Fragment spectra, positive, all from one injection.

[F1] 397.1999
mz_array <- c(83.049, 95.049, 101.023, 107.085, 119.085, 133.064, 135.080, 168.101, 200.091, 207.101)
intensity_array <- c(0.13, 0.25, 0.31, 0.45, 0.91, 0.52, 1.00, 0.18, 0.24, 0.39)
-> C24H29O5+; most likely C24H28O5 as [M+H]+. No structure assigned. tR 7.0 min.
Peak assignments: 83.049: C5H7O+; 95.049: C6H7O+; 101.023: C4H5O3+; 107.085: C8H11+; 119.085: C9H11+; 133.064: C9H9O+; 135.080: C9H11O+; 207.101: C12H15O3+

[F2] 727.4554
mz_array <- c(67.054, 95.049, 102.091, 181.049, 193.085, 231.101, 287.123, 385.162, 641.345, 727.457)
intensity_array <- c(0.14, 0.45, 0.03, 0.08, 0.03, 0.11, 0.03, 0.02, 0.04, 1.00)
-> Tentatively CCCCCCCCCc1ccc(OCCOCCOCCOCCOCCOCCOCCOCCOCCOCCOCCO)cc1 or a related isomer (C37H68O12, [M+Na]+). This ion alone may not settle the call. tR 7.0 min.
Peak assignments: 67.054: C5H7+; 95.049: C6H7O+; 181.049: C9H9O4+; 193.085: C11H13O3+; 231.101: C14H15O3+; 727.457: C37H68NaO12+ (precursor)

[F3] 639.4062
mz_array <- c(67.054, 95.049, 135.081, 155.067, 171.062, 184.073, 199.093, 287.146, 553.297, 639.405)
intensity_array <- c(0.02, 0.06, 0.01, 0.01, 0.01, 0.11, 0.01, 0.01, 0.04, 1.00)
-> Candidate ion formulas, none certain: C33H60NaO10+ 0.22. Low-mass fragments fit 135.081 C9H11O+, 95.049 C6H7O+, 67.054 C5H7+. tR 7.1 min.

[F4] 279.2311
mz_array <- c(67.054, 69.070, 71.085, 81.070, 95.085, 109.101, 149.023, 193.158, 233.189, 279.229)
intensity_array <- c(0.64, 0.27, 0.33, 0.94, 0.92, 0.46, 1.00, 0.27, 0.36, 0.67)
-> Losses from the precursor: C2H6O to 233.189. Low-mass fragments fit 109.101 C8H13+, 95.085 C7H11+, 81.070 C6H9+, 71.085 C5H11+, 69.070 C5H9+, 67.054 C5H7+. tR 7.1 min.

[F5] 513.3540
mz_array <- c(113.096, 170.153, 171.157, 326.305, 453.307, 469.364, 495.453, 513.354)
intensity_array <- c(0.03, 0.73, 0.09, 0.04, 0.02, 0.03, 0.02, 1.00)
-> Ion formula C30H50NaO5+; adduct and structure open. This ion alone may not settle the call. tR 7.1 min.

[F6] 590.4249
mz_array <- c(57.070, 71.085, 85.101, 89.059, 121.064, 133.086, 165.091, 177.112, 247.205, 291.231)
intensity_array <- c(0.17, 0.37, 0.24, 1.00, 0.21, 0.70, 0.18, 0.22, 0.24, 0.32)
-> Tentatively CCCCCCCCCc1ccc(OCCOCCOCCOCCOCCOCCOCCOCCO)cc1 or a related isomer (C31H56O9, [M+NH4]+). Class: Phenol ethers. tR 7.1 min.
Peak assignments: 57.070: C4H9+; 71.085: C5H11+; 85.101: C6H13+; 121.064: C8H9O+; 165.091: C10H13O2+; 247.205: C17H27O+; 291.231: C19H31O2+
Structure candidates for C31H56O9 [M+NH4]+, most likely first: CCCCCCCCCc1ccc(OCCOCCOCCOCCOCCOCCOCCOCCO)cc1 0.30; CCCCCCC(C)(C)c1ccc(OCCOCCOCCOCCOCCOCCOCCOCCO)cc1 0.20; not listed 0.50

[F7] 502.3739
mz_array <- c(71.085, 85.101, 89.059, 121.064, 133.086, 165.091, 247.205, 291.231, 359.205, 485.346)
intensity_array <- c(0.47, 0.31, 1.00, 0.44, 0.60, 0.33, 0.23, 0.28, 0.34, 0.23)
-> Tentatively CCCCCCCCCc1ccc(OCCOCCOCCOCCOCCOCCO)cc1 or a related isomer (C27H48O7, [M+NH4]+). Class: Benzene and substituted derivatives. tR 7.1 min.
Peak assignments: 71.085: C5H11+; 85.101: C6H13+; 121.064: C8H9O+; 165.091: C10H13O2+; 247.205: C17H27O+; 359.205: C18H31O7+; 485.346: C27H49O7+
Structure candidates for C27H48O7 [M+NH4]+, most likely first: CCCCCCC(C)(C)c1ccc(OCCOCCOCCOCCOCCOCCO)cc1 0.21; CCCCCCCCCc1ccc(OCCOCCOCCOCCOCCOCCO)cc1 0.14; not listed 0.65

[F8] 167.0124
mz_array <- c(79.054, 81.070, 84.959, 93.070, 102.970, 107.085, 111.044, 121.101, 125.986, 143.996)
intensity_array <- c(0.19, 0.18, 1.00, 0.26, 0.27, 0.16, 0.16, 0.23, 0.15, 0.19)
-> Ion formula probably C11H3O2+. Possibly formed in the source. tR 7.1 min.

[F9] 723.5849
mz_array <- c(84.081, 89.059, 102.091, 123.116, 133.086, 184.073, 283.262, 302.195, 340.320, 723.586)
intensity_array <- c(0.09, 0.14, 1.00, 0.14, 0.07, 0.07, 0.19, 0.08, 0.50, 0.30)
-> Ion formula probably C42H79N2O7+. This scan alone may not settle the call. tR 7.1 min.
Peak assignments: 84.081: C5H10N+; 102.091: C5H12NO+; 123.116: C9H15+; 283.262: C18H35O2+; 302.195: C15H28NO5+; 340.320: C21H42NO2+; 723.586: C42H79N2O7+ (precursor)
Structure candidates for C42H78N2O7 [M+H]+, most likely first: CCCCCCCCCCCCCCCC(=O)OCCN1C(C)(C)CC(OC(=O)CCC(=O)OC2CC(C)(C)N(CCO)C(C)(C)C2)CC1(C)C (in silico) 0.12; not listed 0.88

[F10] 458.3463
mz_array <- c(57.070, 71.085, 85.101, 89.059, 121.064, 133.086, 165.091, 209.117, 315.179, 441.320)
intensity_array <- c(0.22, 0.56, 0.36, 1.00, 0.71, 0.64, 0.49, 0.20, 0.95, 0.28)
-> Tentatively CCCCCCCCCc1ccc(OCCOCCOCCOCCOCCO)cc1 or a related isomer (C25H44O6, [M+NH4]+). Class: Benzene and substituted derivatives. tR 7.1 min.
Peak assignments: 57.070: C4H9+; 71.085: C5H11+; 85.101: C6H13+; 121.064: C8H9O+; 165.091: C10H13O2+; 209.117: C12H17O3+; 315.179: C16H27O6+; 441.320: C25H45O6+
Structure candidates for C25H44O6 [M+NH4]+, most likely first: CCCCCCC(C)(C)c1ccc(OCCOCCOCCOCCOCCO)cc1 0.28; CCCCCCCCCc1ccc(OCCOCCOCCOCCOCCO)cc1 0.14; not listed 0.58

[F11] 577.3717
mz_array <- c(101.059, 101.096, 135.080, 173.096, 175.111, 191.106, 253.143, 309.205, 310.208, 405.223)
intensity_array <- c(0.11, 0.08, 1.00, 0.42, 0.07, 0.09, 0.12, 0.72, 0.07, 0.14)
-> C33H53O8+; most likely C33H52O8 as [M+H]+. No structure assigned. tR 7.1 min.
Peak assignments: 101.059: C5H9O2+; 101.096: C6H13O+; 135.080: C9H11O+; 173.096: C12H13O+; 175.111: C12H15O+; 191.106: C12H15O2+; 253.143: C14H21O4+; 309.205: C18H29O4+
Structure candidates for C33H52O8 [M+H]+, most likely first: CCCCOCCOCC(O)COc1ccc(C(C)(C)c2ccc(OCC(O)COCCOCCCC)cc2)cc1 (in silico) 0.17; not listed 0.83

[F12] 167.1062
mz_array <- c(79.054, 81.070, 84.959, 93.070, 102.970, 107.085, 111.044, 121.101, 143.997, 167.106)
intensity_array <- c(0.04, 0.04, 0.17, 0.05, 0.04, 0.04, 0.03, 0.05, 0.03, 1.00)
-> Ion formula C10H15O2+; adduct and structure open. tR 7.2 min.
Peak assignments: 79.054: C6H7+; 81.070: C6H9+; 93.070: C7H9+; 107.085: C8H11+; 111.044: C6H7O2+; 121.101: C9H13+; 167.106: C10H15O2+ (precursor)

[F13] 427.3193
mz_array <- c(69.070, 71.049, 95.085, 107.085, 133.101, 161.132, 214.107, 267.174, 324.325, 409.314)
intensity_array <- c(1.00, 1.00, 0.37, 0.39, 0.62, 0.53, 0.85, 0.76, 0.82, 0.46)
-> Low-mass fragments fit 161.132 C12H17+, 133.101 C10H13+, 107.085 C8H11+, 95.085 C7H11+, 71.049 C4H7O+, 69.070 C5H9+. tR 7.2 min.

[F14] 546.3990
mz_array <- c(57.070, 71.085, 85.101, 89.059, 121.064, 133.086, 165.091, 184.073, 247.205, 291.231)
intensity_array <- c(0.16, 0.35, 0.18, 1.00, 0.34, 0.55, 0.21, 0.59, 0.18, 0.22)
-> Low-mass fragments fit 133.086 C6H13O3+, 121.064 C8H9O+, 89.059 C4H9O2+, 85.101 C6H13+, 71.085 C5H11+, 57.070 C4H9+. Possible markers: 133.086 (polyethylene glycol unit), 89.059 (polyethylene glycol unit). tR 7.2 min.

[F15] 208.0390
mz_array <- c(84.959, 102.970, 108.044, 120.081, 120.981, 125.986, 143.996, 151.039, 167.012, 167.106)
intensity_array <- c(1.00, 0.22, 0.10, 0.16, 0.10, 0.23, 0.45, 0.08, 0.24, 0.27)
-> Reads as calcium adduct ion (CaC7H10N3O2+). This scan alone may not settle the call. tR 7.2 min.

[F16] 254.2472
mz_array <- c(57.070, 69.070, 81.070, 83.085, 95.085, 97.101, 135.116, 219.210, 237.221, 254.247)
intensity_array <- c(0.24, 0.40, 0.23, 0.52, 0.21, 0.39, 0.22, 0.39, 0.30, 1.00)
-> C16H32NO+; most likely C16H31NO as [M+H]+. No structure assigned. Class: Fatty Acyls. tR 7.2 min.
Peak assignments: 57.070: C4H9+; 69.070: C5H9+; 81.070: C6H9+; 83.085: C6H11+; 95.085: C7H11+; 97.101: C7H13+; 135.116: C10H15+; 219.210: C16H27+; 237.221: C16H29O+; 254.247: C16H32NO+ (precursor)

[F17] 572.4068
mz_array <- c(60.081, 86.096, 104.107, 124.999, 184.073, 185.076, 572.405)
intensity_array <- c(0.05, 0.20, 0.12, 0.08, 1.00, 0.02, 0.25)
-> Tentatively the lipid LPC 23:2 or its isomer PC O-23:2 (C31H60NO7P, [M+H-H2O]+). tR 7.3 min.
Peak assignments: 60.081: C3H10N+; 86.096: C5H12N+; 104.107: C5H14NO+; 124.999: C2H6O4P+; 184.073: C5H15NO4P+; 572.405: C31H59NO6P+ (precursor)

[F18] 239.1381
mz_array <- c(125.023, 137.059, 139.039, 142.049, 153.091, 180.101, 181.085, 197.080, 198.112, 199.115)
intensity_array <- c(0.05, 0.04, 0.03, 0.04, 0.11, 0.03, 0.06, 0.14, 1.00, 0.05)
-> Ion formula probably C12H19N2O3+. tR 7.3 min.
Peak assignments: 125.023: C6H5O3+; 137.059: C8H9O2+; 142.049: C6H8NO3+; 153.091: C9H13O2+; 181.085: C10H13O3+; 198.112: C10H16NO3+

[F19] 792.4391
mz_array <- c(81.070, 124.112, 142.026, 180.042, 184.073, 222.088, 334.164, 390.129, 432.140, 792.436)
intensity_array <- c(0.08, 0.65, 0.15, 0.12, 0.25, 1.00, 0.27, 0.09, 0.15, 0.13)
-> Low-mass fragments fit 124.112 C8H14N+, 81.070 C6H9+. tR 7.3 min.

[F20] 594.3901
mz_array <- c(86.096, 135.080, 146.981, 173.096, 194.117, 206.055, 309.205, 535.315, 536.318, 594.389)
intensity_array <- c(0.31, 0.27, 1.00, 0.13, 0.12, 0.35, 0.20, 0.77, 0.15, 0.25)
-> Ion formula probably C31H58NNaO6P+. tR 7.3 min.
Peak assignments: 86.096: C5H12N+; 135.080: C9H11O+; 146.981: C2H5NaO4P+; 173.096: C12H13O+; 194.117: C11H16NO2+; 206.055: C5H14NNaO4P+; 535.315: C28H49NaO6P+; 594.389: C31H58NNaO6P+ (precursor)

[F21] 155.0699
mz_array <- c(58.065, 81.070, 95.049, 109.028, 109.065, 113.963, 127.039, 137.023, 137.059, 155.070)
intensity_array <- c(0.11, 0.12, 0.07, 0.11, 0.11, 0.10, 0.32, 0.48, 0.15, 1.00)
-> C8H11O3+; most likely C8H10O3 as [M+H]+. No structure assigned. tR 7.3 min.
Peak assignments: 81.070: C6H9+; 95.049: C6H7O+; 109.028: C6H5O2+; 109.065: C7H9O+; 127.039: C6H7O3+; 137.059: C8H9O2+; 155.070: C8H11O3+ (precursor)

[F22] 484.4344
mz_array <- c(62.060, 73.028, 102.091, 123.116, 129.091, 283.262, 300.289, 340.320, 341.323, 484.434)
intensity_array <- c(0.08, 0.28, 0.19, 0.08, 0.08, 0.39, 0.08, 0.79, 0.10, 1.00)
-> Ion formula probably C29H58NO4+. tR 7.3 min.
Peak assignments: 62.060: C2H8NO+; 73.028: C3H5O2+; 102.091: C5H12NO+; 123.116: C9H15+; 129.091: C7H13O2+; 283.262: C18H35O2+; 300.289: C18H38NO2+; 340.320: C21H42NO2+; 484.434: C29H58NO4+ (precursor)

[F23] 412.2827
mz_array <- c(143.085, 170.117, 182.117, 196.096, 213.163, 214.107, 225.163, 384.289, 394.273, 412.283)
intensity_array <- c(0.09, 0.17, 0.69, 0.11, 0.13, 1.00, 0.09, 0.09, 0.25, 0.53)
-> Ion formula C26H38NO3+; adduct and structure open. Class: Prenol lipids. tR 7.3 min.
Peak assignments: 143.085: C11H11+; 170.117: C9H16NO2+; 182.117: C10H16NO2+; 196.096: C10H14NO3+; 213.163: C16H21+; 225.163: C17H21+; 384.289: C25H38NO2+; 394.273: C26H36NO2+; 412.283: C26H38NO3+ (precursor)

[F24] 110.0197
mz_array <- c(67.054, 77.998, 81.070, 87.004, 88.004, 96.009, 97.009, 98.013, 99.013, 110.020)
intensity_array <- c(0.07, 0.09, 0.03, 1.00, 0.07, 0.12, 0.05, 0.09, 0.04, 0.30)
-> Reads as magnesium adduct ion (MgC2H4N3O+). This scan alone may not settle the call. tR 7.3 min.

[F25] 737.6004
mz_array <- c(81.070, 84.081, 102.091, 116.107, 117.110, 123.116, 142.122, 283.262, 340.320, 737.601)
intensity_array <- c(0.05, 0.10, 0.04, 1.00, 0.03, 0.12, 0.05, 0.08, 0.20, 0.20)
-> Candidate ion formulas, none certain: C43H81N2O7+ 0.44. Low-mass fragments fit 142.122 C8H16NO+, 123.116 C9H15+, 116.107 C6H14NO+, 84.081 C5H10N+, 81.070 C6H9+. tR 7.4 min.

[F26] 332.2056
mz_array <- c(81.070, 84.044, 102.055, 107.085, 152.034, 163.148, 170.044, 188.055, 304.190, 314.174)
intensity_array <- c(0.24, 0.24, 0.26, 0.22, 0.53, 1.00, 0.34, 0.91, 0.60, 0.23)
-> Low-mass fragments fit 163.148 C12H19+, 107.085 C8H11+, 102.055 C4H8NO2+, 84.044 C4H6NO+, 81.070 C6H9+. Possible markers: 84.044 (glutamate or glutamine fragment). tR 7.4 min.

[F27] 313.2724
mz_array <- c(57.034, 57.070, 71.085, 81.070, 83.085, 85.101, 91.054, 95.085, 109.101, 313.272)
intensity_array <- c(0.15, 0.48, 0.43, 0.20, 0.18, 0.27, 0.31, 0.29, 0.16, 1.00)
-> Tentatively the lipid MG 16:0 (C19H38O4, [M+H-H2O]+). tR 7.4 min.
Peak assignments: 57.034: C3H5O+; 57.070: C4H9+; 71.085: C5H11+; 81.070: C6H9+; 83.085: C6H11+; 85.101: C6H13+; 91.054: C7H7+; 95.085: C7H11+; 109.101: C8H13+; 313.272: C19H37O3+ (precursor)

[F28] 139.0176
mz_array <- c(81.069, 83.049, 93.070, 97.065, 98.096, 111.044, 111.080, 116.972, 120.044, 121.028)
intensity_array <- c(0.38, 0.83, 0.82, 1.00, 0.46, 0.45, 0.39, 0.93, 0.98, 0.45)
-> No annotation. tR 7.4 min.

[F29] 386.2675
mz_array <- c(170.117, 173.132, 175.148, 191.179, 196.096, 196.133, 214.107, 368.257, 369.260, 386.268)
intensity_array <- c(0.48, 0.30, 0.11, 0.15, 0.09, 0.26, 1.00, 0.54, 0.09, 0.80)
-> C24H36NO3+; most likely C24H35NO3 as [M+H]+. No structure assigned. tR 7.5 min.
Peak assignments: 170.117: C9H16NO2+; 173.132: C13H17+; 175.148: C13H19+; 191.179: C14H23+; 196.096: C10H14NO3+; 196.133: C11H18NO2+; 368.257: C24H34NO2+; 386.268: C24H36NO3+ (precursor)

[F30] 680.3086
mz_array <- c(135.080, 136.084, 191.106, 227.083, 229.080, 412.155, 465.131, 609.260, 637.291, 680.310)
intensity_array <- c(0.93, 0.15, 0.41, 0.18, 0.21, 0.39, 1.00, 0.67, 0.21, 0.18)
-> Low-mass fragments fit 135.080 C9H11O+. tR 7.5 min.

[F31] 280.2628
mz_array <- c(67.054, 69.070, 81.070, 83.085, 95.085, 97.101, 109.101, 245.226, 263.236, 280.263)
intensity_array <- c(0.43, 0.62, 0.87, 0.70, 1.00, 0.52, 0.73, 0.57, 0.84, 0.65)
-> Tentatively the lipid FA 18:2 amide (C18H33NO, [M+H]+). tR 7.5 min.
Peak assignments: 67.054: C5H7+; 69.070: C5H9+; 81.070: C6H9+; 83.085: C6H11+; 95.085: C7H11+; 97.101: C7H13+; 109.101: C8H13+; 245.226: C18H29+; 263.236: C18H31O+; 280.263: C18H34NO+ (precursor)

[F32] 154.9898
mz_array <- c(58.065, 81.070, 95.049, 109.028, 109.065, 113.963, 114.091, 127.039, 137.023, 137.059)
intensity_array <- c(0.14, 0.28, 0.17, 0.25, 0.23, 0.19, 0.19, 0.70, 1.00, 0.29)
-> Reads as iron adduct ion (FeC4H7N2O+). This scan alone may not settle the call. tR 7.5 min.

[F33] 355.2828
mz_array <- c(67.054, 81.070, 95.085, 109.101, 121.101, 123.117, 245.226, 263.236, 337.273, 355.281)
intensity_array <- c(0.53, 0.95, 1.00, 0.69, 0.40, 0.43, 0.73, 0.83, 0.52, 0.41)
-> C21H39O4+; most likely C21H38O4 as [M+H]+. No structure assigned. tR 7.5 min.
Peak assignments: 67.054: C5H7+; 81.070: C6H9+; 95.085: C7H11+; 109.101: C8H13+; 121.101: C9H13+; 123.117: C9H15+; 245.226: C18H29+; 263.236: C18H31O+; 337.273: C21H37O3+; 355.281: C21H39O4+ (precursor)

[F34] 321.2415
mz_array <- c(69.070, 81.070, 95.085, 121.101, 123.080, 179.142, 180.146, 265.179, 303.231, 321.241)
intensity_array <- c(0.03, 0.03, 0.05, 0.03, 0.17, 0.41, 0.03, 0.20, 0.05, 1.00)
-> Tentatively the lipid FA 20:4;O (C20H32O3, [M+H]+). tR 7.5 min.
Peak assignments: 69.070: C5H9+; 81.070: C6H9+; 95.085: C7H11+; 121.101: C9H13+; 123.080: C8H11O+; 179.142: C12H19O+; 265.179: C16H25O3+; 303.231: C20H31O2+; 321.241: C20H33O3+ (precursor)

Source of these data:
Organism or sample type: Alternaria
MS platform: Q Exactive
Extract: ethyl acetate
Time: 3 weeks
Method: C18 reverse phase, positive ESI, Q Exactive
Material: fungal culture extract
Data set: Chemical and Genetic Fungal Diversity
Tags: LCMS, ALTERNARIA
